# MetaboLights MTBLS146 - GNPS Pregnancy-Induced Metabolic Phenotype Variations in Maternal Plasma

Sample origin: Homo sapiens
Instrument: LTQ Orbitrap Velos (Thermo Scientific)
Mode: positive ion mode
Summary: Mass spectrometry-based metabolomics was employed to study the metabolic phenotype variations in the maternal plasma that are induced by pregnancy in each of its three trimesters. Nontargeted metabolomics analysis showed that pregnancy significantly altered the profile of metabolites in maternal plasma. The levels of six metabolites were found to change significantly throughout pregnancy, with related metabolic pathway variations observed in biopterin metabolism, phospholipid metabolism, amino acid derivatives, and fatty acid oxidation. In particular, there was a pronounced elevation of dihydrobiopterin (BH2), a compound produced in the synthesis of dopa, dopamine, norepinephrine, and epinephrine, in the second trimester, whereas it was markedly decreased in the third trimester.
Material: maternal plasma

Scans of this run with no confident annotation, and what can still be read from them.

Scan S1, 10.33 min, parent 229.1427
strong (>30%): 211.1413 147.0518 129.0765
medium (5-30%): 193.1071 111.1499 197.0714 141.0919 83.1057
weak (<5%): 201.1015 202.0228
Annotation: Tentative composition C12H21O4+. Much of the strong signal is not assigned to this ion.

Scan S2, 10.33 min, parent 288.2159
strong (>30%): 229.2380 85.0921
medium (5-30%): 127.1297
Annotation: Composition C15H30NO4+; not identified further. This scan alone may not settle the call. Much of the strong signal is not assigned to this ion.

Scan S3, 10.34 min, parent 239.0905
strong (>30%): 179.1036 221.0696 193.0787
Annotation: Tentative composition C12H15O5+. This scan alone may not settle the call. Much of the strong signal is not assigned to this ion.

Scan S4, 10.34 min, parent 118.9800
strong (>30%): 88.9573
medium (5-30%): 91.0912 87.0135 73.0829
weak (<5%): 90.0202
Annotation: Likely inorganic or metal-containing ion. This scan alone may not settle the call. Confidence 0.78.

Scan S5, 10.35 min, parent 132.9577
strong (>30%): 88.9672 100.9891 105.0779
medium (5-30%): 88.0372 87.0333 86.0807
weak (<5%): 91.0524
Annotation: Likely inorganic or metal-containing ion. This scan alone may not settle the call. Confidence 0.72.

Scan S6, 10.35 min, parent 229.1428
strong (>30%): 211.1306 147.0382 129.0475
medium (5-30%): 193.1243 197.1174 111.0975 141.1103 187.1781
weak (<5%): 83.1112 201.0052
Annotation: Composition C12H21O4+; not identified further. This scan alone may not settle the call.

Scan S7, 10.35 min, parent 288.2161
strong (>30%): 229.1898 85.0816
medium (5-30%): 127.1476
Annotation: Tentative composition C15H30NO4+. This scan alone may not settle the call. Much of the strong signal is not assigned to this ion.

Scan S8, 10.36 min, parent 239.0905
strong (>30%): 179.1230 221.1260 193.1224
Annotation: Composition C12H15O5+; not identified further. This scan alone may not settle the call. Much of the strong signal is not assigned to this ion.

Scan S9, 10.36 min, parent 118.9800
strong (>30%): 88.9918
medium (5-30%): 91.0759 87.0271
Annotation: Likely inorganic or metal-containing ion. This scan alone may not settle the call. Confidence 0.78.

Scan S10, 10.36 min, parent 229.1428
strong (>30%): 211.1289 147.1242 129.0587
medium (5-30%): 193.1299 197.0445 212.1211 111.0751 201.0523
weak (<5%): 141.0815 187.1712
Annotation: Composition C12H21O4+; not identified further. This scan alone may not settle the call.

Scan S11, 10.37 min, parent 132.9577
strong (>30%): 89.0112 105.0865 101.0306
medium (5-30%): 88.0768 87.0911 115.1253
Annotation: Likely inorganic or metal-containing ion. This scan alone may not settle the call. Confidence 0.73.

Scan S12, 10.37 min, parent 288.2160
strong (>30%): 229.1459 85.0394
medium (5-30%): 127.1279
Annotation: Tentative composition C15H30NO4+. This scan alone may not settle the call. Much of the strong signal is not assigned to this ion.

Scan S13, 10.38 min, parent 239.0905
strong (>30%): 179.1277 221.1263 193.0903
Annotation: Tentative composition C12H15O5+. This scan alone may not settle the call. Much of the strong signal is not assigned to this ion.

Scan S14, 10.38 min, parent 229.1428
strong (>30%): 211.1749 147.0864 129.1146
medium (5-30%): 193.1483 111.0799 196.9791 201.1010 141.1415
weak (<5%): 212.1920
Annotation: Tentative composition C12H21O4+. This scan alone may not settle the call. Much of the strong signal is not assigned to this ion.

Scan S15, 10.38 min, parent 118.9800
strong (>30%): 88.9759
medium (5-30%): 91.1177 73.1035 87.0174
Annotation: Likely inorganic or metal-containing ion. Confidence 0.80.

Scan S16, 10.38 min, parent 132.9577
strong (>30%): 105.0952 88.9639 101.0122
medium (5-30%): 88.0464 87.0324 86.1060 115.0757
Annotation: Likely inorganic or metal-containing ion. This scan alone may not settle the call. Confidence 0.69.

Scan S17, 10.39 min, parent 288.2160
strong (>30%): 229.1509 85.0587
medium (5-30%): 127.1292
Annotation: Tentative composition C15H30NO4+. This scan alone may not settle the call. Much of the strong signal is not assigned to this ion.

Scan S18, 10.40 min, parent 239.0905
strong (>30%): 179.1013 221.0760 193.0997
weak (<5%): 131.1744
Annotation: Tentative composition C12H15O5+. This scan alone may not settle the call. Much of the strong signal is not assigned to this ion.

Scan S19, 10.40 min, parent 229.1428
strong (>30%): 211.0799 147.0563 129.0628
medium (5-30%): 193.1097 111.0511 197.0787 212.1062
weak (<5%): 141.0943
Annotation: Composition C12H21O4+; not identified further. This scan alone may not settle the call. Much of the strong signal is not assigned to this ion.

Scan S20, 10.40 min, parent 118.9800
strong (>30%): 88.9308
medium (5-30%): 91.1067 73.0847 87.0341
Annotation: Likely inorganic or metal-containing ion. This scan alone may not settle the call. Confidence 0.78.

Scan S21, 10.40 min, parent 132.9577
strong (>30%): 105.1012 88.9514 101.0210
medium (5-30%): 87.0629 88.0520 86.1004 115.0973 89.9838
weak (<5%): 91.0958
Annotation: Likely inorganic or metal-containing ion. This scan alone may not settle the call. Confidence 0.74.

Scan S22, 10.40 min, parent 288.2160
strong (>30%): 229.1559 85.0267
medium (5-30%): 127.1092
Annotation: Tentative composition C15H30NO4+. This scan alone may not settle the call. Much of the strong signal is not assigned to this ion.

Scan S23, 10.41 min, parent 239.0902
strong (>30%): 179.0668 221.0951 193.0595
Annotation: Tentative composition C12H15O5+. This scan alone may not settle the call. Much of the strong signal is not assigned to this ion.

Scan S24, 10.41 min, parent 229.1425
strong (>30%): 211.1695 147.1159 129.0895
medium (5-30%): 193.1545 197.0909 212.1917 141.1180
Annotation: Tentative composition C12H21O4+. This scan alone may not settle the call. Much of the strong signal is not assigned to this ion.

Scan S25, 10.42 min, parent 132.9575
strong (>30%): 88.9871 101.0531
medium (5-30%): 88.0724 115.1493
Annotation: Likely inorganic or metal-containing ion. This scan alone may not settle the call. Confidence 0.74.
